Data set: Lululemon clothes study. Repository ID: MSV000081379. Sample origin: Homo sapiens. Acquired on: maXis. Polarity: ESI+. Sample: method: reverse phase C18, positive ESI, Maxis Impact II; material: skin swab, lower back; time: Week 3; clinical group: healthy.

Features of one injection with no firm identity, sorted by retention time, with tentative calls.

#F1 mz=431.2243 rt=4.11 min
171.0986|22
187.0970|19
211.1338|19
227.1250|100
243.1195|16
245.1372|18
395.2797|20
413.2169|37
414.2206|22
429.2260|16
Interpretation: Tentative composition C21H35O9+. This scan alone may not settle the call. Much of the strong signal is not assigned to this ion.

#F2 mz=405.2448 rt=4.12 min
125.0958|27 C8H13O+
189.1117|40 C9H17O4+
217.1416|83 C11H21O4+
218.1443|12
227.1268|39 C12H19O4+
245.1376|89 C12H21O5+
246.1416|16
369.2265|40 C20H33O6+ loss of 2 H2O
387.2379|100 C20H35O7+ loss of H2O
388.2392|40
Interpretation: Tentative composition C20H37O8+.

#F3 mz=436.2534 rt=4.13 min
195.0969|59
213.1088|66
227.1331|72
319.1523|66 C18H23O5+
377.2253|62
401.2162|100 C20H33O8+ loss of H2O + NH3
402.2159|60 C19H32NO8+ loss of CH6O
420.2425|74
434.2110|87
434.2597|60
Interpretation: Composition C20H38NO9+; not identified further. This scan alone may not settle the call.

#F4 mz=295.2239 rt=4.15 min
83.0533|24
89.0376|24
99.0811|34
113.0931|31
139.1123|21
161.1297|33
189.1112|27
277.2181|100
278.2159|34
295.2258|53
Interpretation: Composition C18H31O3+; not identified further. This scan alone may not settle the call. Much of the strong signal is not assigned to this ion.

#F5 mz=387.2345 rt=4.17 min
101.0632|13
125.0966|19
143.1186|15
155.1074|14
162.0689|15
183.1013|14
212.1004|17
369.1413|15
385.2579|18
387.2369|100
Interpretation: Tentative composition C20H35O7+. Another ion of the same compound would help confirm this.

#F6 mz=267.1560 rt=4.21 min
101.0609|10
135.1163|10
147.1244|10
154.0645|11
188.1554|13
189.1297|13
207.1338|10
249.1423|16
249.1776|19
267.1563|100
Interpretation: Tentative composition C15H23O4+. This scan alone may not settle the call.

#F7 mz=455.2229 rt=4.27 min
211.0948|4
239.1244|100 C11H20NaO4+
240.1301|15
267.1199|9
268.1195|4
455.2249|53 precursor
Interpretation: Tentative composition C21H36NaO9+.

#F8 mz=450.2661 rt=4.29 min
125.0964|22 C8H13O+
171.1003|18 C9H15O3+
189.1124|28 C9H17O4+
227.1258|58 C12H19O4+
233.0748|31
239.1214|30
245.1385|100 C12H21O5+
397.2291|21
415.2304|81 C21H35O8+ loss of H2O + NH3
416.2342|17
Interpretation: Composition C21H40NO9+; not identified further. This scan alone may not settle the call.

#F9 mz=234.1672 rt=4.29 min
97.1026|7 C7H13+
113.0643|5
125.0970|14 C8H13O+
153.0888|4
171.1035|6 C9H15O3+ loss of C2H9NO
171.1346|4
217.1049|4
217.1430|100 C11H21O4+ loss of NH3
218.1460|13
227.0613|4
Interpretation: Tentatively azelaic acid monoethyl ester, CCOC(=O)CCCCCCCC(=O)O (C11H20O4, [M+NH4]+). This scan alone may not settle the call.
Chance of each structure for C11H20O4 [M+NH4]+: azelaic acid monoethyl ester, CCOC(=O)CCCCCCCC(=O)O, p=0.62; none of these, p=0.38

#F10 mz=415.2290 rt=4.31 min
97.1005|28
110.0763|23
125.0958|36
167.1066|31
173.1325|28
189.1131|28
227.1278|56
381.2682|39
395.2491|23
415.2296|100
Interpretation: Tentative composition C21H35O8+. This scan alone may not settle the call. Much of the strong signal is not assigned to this ion.

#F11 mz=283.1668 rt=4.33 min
99.0808|8 C6H11O+
107.0488|100 C7H7O+
108.0526|5
109.1048|6
121.1017|8 C9H13+
133.0630|24 C9H9O+
147.0820|9 C10H11O+
189.0992|6
189.1254|33 C13H17O+ loss of C6H6O
283.1680|76 precursor
Interpretation: Ion C19H23O2+, likely [M+H]+ of C19H22O2; structure open. This scan alone may not settle the call.

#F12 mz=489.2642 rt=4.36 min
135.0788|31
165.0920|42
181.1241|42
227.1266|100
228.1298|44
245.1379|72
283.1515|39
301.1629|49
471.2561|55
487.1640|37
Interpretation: Possibly a dimer of the ion at 245.1379. Candidate ion formulas, none certain: C23H41N2O7S+ (score 0.13, explains 86%). Precursor loses H2O to 471.2561.

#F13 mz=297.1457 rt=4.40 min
107.0494|100 C7H7O+
133.0663|17 C9H9O+
134.0672|7
167.1018|8
169.9923|7
197.0968|7 C14H13O+
243.1745|13
267.1439|7
279.1573|7
295.1818|7
Interpretation: Tentative composition C19H21O3+.
Chance of each structure for C19H20O3 [M+H]+: Platyphyllenone, O=C(C=CCCc1ccc(O)cc1)CCc1ccc(O)cc1, p=0.20; none of these, p=0.80

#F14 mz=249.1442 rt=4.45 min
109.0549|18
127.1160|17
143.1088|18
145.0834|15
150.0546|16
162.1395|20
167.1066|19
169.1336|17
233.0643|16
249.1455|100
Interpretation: Composition C13H22NaO3+; not identified further. Another ion of the same compound would help confirm this.

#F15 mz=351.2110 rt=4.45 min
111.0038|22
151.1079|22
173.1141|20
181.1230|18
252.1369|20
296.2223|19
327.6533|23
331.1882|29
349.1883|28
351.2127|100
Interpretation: Tentative composition C18H32NaO5+. Another ion of the same compound would help confirm this.

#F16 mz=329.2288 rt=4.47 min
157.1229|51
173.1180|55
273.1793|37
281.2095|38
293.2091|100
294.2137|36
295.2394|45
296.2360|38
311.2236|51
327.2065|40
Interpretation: Tentative composition C18H33O5+. This scan alone may not settle the call. Much of the strong signal is not assigned to this ion.

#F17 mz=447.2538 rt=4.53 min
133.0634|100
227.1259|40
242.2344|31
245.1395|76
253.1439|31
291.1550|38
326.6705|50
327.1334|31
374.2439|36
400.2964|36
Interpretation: Unknown.

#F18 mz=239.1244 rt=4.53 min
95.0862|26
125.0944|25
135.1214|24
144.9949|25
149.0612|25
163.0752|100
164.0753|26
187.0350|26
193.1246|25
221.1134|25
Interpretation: Candidate ion formulas, none certain: C11H20NaO4+ (score 0.09, explains 44%). Precursor loses H2O to 221.1134. By mass alone: 95.0862 C7H11+.

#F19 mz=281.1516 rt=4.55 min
123.0451|30 C7H7O2+
147.0805|19 C10H11O+
171.1195|31
187.1105|34 C13H15O+ loss of C6H6O
197.0600|23 C13H9O2+ loss of C6H12
211.0754|46 C14H11O2+ loss of C5H10
213.0901|23 C14H13O2+ loss of C5H8
225.0902|38 C15H13O2+ loss of C4H8
239.1073|39 C16H15O2+ loss of C3H6
281.1541|100 precursor
Interpretation: Tentative composition C19H21O2+.
Chance of each structure for C19H20O2 [M+H]+: 4-O-Methylhonokiol, C=CCc1ccc(O)c(-c2ccc(OC)c(CC=C)c2)c1, p=0.47; none of these, p=0.53

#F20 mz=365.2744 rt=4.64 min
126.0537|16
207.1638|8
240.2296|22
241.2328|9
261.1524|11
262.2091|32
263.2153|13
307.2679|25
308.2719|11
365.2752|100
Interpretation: Tentative composition C19H38N2NaO3+. This scan alone may not settle the call.

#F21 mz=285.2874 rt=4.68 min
113.0599|18
240.2309|64 C15H30NO+ loss of C2H7N
241.2341|11
242.2378|2
285.2892|100 precursor
Interpretation: Ion C17H37N2O+, likely [M+H]+ of C17H36N2O; structure open. This scan alone may not settle the call.
Chance of each structure for C17H36N2O [M+H]+: N-[2-(dimethylamino)ethyl]tridecanamide, CCCCCCCCCCCCC(=O)NCCN(C)C, p=0.13; N-[3-(Dimethylamino)propyl]dodecanamide, CCCCCCCCCCCC(=O)NCCCN(C)C, p=0.07; N-[3-(ethylamino)propyl]dodecanamide, CCCCCCCCCCCC(=O)NCCCNCC, p=0.06; none of these, p=0.74

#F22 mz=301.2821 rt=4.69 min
95.0838|9 C7H11+
112.9658|9
113.0583|72 C6H9O2+
121.1018|9 C9H13+
137.0634|9
148.9930|9
240.2311|100 C15H30NO+ loss of C2H7NO
241.2351|10
283.2035|10
301.2855|72 precursor
Interpretation: [M+H]+ of C17H36N2O2; a weak lead is lauramidopropyl dimethylamine oxide, CCCCCCCCCCCC(=O)NCCC[N+](C)(C)[O-] or something close to it. Likely class: Fatty Acyls. This scan alone may not settle the call.
Chance of each structure for C17H36N2O2 [M+H]+: lauramidopropyl dimethylamine oxide, CCCCCCCCCCCC(=O)NCCC[N+](C)(C)[O-], p=0.69; none of these, p=0.31

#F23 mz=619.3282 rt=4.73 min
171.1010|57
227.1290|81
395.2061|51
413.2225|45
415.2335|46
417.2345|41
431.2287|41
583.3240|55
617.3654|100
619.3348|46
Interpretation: No annotation.

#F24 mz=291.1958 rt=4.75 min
83.0859|10 C6H11+
98.0745|9
121.1019|10 C9H13+
135.1106|9
235.1377|9
259.0908|9
273.1489|13
273.1878|100 C18H25O2+ loss of H2O
274.1924|33
291.1984|29 precursor
Interpretation: Tentative composition C18H27O3+.

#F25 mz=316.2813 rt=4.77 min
141.1386|11
149.0600|24
197.1909|11 C13H25O+
214.2150|19 C13H28NO+
250.2515|22 C17H32N+ loss of CH6O3
251.2552|11
278.2469|16
280.2621|100 C18H34NO+ loss of 2 H2O
281.2656|25
298.2727|38 C18H36NO2+ loss of H2O
Interpretation: Tentative composition C18H38NO3+. This scan alone may not settle the call.
Chance of each structure: FA 18:1+1O, CCCCCCCCC1OC1CCCCCCCC(=O)O as [M+NH4]+, p=0.09; 2,18-dihydroxyoctadecanamide, NC(=O)C(O)CCCCCCCCCCCCCCCCO as [M+H]+, p=0.03; none of these, p=0.88

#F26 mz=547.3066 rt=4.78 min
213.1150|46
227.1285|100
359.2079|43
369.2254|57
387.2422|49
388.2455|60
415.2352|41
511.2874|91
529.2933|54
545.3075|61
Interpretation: Precursor loses H2O to 529.2933, 2 H2O to 511.2874.

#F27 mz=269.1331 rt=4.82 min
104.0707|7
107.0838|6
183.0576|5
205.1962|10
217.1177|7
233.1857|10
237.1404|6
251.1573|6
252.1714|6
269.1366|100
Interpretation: Tentative composition C12H22NaO5+. Another ion of the same compound would help confirm this.

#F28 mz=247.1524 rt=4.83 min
89.0237|73 C3H5O3+
89.0486|25
117.0166|31 C4H5O4+
135.0289|73 C4H7O5+
145.0844|100 C7H13O3+
149.1021|27
151.1102|29 C10H15O+ loss of C2H8O4
173.0798|79 C8H13O4+ loss of C4H10O
173.1087|28
191.0917|53 C8H15O5+ loss of C4H8
Interpretation: Ion C12H23O5+, likely [M+H]+ of C12H22O5; structure open. This scan alone may not settle the call.
Chance of each structure for C12H22O5 [M+H]+: dibutyl (s)-malate, CCCCOC(=O)CC(O)C(=O)OCCCC, p=0.15; butyl 2-(2-butoxy-2-oxoethoxy)acetate, CCCCOC(=O)COCC(=O)OCCCC, p=0.05; none of these, p=0.80

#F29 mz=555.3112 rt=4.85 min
111.0814|47 C7H11O+
167.1091|38
191.1448|41 C13H19O+
219.1295|28
227.1321|41
383.1952|33 C16H31O10+
437.1387|34
539.3501|38
553.3302|29
555.3099|100 precursor
Interpretation: Ion C27H48NaO10+, likely [M+Na]+ of C27H48O10; structure open. Another ion of the same compound would help confirm this.

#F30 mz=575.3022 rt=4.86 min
175.0923|33
189.1129|42 C9H17O4+
213.1103|70 C11H17O4+
227.1269|100 C12H19O4+
383.2055|34 C20H31O7+
387.1990|91 C19H31O8+
401.2147|98 C20H33O8+
415.2311|31 C21H35O8+
539.2889|44 C28H43O10+ loss of 2 H2O
557.2952|43 C28H45O11+ loss of H2O
Interpretation: Tentative composition C28H47O12+.

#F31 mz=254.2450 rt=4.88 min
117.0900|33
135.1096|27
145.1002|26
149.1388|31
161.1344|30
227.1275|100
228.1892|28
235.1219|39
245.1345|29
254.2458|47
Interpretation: Unknown.

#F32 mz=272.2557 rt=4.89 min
104.0728|10
163.1127|9
209.1149|10
224.2312|7
227.1291|31
228.1280|9
254.2473|100 C16H32NO+ loss of H2O
255.1568|16
255.2479|12
272.2570|90 precursor
Interpretation: Ion C16H34NO2+, likely [M+H]+ of C16H33NO2; structure open. This scan alone may not settle the call.

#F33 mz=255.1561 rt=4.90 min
95.0841|9 C7H11+
135.1443|7
145.1010|16 C11H13+
163.0912|8
163.1114|13 C11H15O+ loss of C3H8O3
181.1221|30 C11H17O2+ loss of C3H6O2
227.0954|14
227.1272|100 C12H19O4+ loss of C2H4
228.1285|13
255.1600|22 precursor
Interpretation: Ion C14H23O4+, likely [M+H]+ of C14H22O4; structure open. This scan alone may not settle the call.

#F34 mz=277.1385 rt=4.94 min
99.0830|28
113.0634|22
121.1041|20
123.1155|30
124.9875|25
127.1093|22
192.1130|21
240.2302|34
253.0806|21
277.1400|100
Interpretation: Composition C14H22NaO4+; not identified further. Another ion of the same compound would help confirm this. Much of the strong signal is not assigned to this ion.
